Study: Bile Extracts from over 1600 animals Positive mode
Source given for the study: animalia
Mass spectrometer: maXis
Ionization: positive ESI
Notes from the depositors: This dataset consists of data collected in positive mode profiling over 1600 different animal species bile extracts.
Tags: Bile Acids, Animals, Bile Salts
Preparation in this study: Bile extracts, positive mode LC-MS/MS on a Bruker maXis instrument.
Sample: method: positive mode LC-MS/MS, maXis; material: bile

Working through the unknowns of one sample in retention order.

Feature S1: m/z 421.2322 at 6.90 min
321.1444	100	C16H21N2O5+
421.2313	92	C22H33N2O6+ (precursor)
221.0535	66	C10H9N2O4+
201.1646	57	C15H21+
189.1664	53
146.9843	50
233.1534	47	C15H21O2+
187.1469	41	C14H19+
177.1604	30	C8H21N2O2+
247.1719	29
159.1128	29	C7H15N2O2+
173.1329	20	C13H17+
149.1312	20	C11H17+
161.1345	19
Identity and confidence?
Ion formula probably C22H33N2O6+. Estimated probability 0.66.

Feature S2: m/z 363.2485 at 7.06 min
363.2482	100	C20H36NaO4+ (precursor)
209.1129	41	C10H18NaO3+
361.2356	5
361.2590	5
131.0856	5	C10H11+
344.3173	4
117.0698	4	C9H9+
189.1599	4
210.1125	4
145.1023	3	C11H13+
157.1069	3
184.0722	3
160.1190	3
269.2392	3
Annotation?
Ion formula probably C20H36NaO4+. This scan alone may not settle the call. Estimated probability 0.83.

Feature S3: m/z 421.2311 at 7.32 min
421.2299	100	C18H39NaO7P+ (precursor)
321.1400	85
146.9826	81
221.0554	67
203.0451	18
322.1433	16
146.9589	16
419.2982	10
227.1759	10
419.2640	8
141.0881	8	C6H14NaO2+
222.0582	7
147.1159	7	C11H15+
161.0956	7	C11H13O+
Annotation?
Ion C18H39NaO7P+, likely [M+Na]+ of C18H39O7P; structure open. Likely class: Organic phosphoric acids and derivatives. Estimated probability 0.94.
Possible structures for C18H39O7P [M+Na]+ (probability): Tri(butoxyethyl)phosphate, CCCCOCCOP(=O)(OCCOCCCC)OCCOCCCC: 0.16 | something else: 0.84

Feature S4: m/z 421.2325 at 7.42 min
201.1635	100	C15H21+
187.1482	90	C14H19+
145.1016	47	C11H13+
321.1407	47	C12H27NaO6P+
247.1686	44	C16H23O2+
233.1527	39	C15H21O2+
421.2265	38
221.0580	33
177.1645	29	C13H21+
189.1628	26	C14H21+
175.1486	23	C13H19+
215.1443	22	C15H19O+
146.9807	22	C2H5NaO4P+
159.1164	22	C12H15+
Best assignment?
[M+Na]+ of C18H39O7P, probably Tri(butoxyethyl)phosphate, CCCCOCCOP(=O)(OCCOCCCC)OCCOCCCC. This scan alone may not settle the call. Estimated probability 0.71.
Possible structures for C18H39O7P [M+Na]+ (probability): Tri(butoxyethyl)phosphate, CCCCOCCOP(=O)(OCCOCCCC)OCCOCCCC: 0.74 | tris[2-(2-methylpropoxy)ethyl] phosphate, CC(C)COCCOP(=O)(OCCOCC(C)C)OCCOCC(C)C: 0.03 | tris(6-hydroxyhexyl) phosphate, O=P(OCCCCCCO)(OCCCCCCO)OCCCCCCO: 0.03 | something else: 0.20

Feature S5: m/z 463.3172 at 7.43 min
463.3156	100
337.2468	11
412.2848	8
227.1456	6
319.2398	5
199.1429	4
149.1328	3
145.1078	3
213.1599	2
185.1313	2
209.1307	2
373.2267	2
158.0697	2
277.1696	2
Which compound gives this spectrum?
The ion is C29H44NaO3+. This ion alone may not settle the call.

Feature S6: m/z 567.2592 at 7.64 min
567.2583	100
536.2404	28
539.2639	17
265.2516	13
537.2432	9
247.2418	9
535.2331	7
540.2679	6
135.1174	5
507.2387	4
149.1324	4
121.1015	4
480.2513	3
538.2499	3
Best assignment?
Losses from the precursor: CO to 539.2639, CH4O to 535.2331, C2H4O2 to 507.2387. By mass alone: 149.1324 C11H17+, 135.1174 C10H15+, 121.1015 C9H13+.

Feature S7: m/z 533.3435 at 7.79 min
225.1117	100	C12H17O4+
533.3462	66	C29H50NaO7+ (precursor)
331.2183	36
531.3590	19
208.0956	13
226.1077	10
239.0872	10
241.1030	9	C10H18NaO5+
332.2247	9
333.2348	8
184.0745	8
315.2304	7
225.0624	6
195.1035	5
Annotation?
Ion C29H50NaO7+, likely [M+Na]+ of C29H50O7; structure open. This scan alone may not settle the call. Estimated probability 0.72.

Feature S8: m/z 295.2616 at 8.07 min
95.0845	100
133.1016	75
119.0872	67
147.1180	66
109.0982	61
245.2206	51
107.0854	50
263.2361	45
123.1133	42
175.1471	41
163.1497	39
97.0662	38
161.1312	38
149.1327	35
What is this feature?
The ion is C19H35O2+. This scan alone may not settle the call.

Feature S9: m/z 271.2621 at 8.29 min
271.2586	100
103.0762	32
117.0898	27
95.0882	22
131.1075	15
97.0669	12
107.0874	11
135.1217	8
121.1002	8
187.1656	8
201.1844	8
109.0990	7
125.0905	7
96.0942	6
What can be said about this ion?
By mass alone: 131.1075 C7H15O2+, 103.0762 C5H11O2+.

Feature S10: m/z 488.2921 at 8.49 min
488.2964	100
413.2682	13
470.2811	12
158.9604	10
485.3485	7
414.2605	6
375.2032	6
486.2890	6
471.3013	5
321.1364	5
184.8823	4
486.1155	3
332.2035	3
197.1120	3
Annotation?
Ion formula probably C26H43NNaO6+. This scan alone may not settle the call.

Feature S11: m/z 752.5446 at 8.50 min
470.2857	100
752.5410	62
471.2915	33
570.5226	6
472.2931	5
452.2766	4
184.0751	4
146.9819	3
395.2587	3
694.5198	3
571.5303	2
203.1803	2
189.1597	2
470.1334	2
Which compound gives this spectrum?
Ion C44H75NNaO7+, likely [M+Na]+ of C44H75NO7; structure open. Estimated probability 0.82.
Possible structures for C44H75NO7 [M+Na]+ (probability): CCCCCCCCC=CCCCCCCCC(=O)OC1CCC2(C)C(C1)CC(O)C1C2CC(O)C2(C)C(C(C)CCC(=O)NCC(=O)O)CCC12 (in silico): 0.14 | CCCCCCCCC=CCCCCCCCC(=O)OC1CC2CC(O)CCC2(C)C2CC(O)C3(C)C(C(C)CCC(=O)NCC(=O)O)CCC3C12 (in silico): 0.05 | something else: 0.81

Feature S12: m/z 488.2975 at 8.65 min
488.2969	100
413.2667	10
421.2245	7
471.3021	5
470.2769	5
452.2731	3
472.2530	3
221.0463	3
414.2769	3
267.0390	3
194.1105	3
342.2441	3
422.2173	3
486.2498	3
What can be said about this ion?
Ion C26H43NNaO6+, likely [M+Na]+ of C26H43NO6; structure open.

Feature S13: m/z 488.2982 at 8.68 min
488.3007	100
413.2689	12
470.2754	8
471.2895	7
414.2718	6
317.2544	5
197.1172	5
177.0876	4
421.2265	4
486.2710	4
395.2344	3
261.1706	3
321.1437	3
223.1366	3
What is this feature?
Ion formula probably C26H43NNaO6+. This scan alone may not settle the call.

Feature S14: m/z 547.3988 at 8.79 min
253.1413	100	C14H21O4+
225.1132	19	C12H17O4+
254.1433	14
547.3937	11	C33H55O6+ (precursor)
251.1255	10	C14H19O4+
216.9295	8
158.9672	8
235.1346	7	C14H19O3+
545.4158	6
545.2838	5
205.0874	5	C12H13O3+
218.9011	5
137.1172	5
544.2656	5
Annotation?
Ion C33H55O6+, likely [M+H]+ of C33H54O6; structure open. This scan alone may not settle the call. Estimated probability 0.87.
Possible structures for C33H54O6 [M+H]+ (probability): COC(=O)CCCCCCCCCCCCCCCCCCCCCOC(=O)C=Cc1ccc(O)c(OC)c1: 0.15 | COc1cc(C=CC(=O)OCCCCCCCCCCCCCCCCCCCCCCC(=O)O)ccc1O (in silico): 0.06 | something else: 0.79

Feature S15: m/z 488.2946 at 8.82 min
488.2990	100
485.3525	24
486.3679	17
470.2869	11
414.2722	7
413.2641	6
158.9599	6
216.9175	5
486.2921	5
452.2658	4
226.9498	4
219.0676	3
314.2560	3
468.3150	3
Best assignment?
Ion formula probably C26H43NNaO6+. This scan alone may not settle the call.
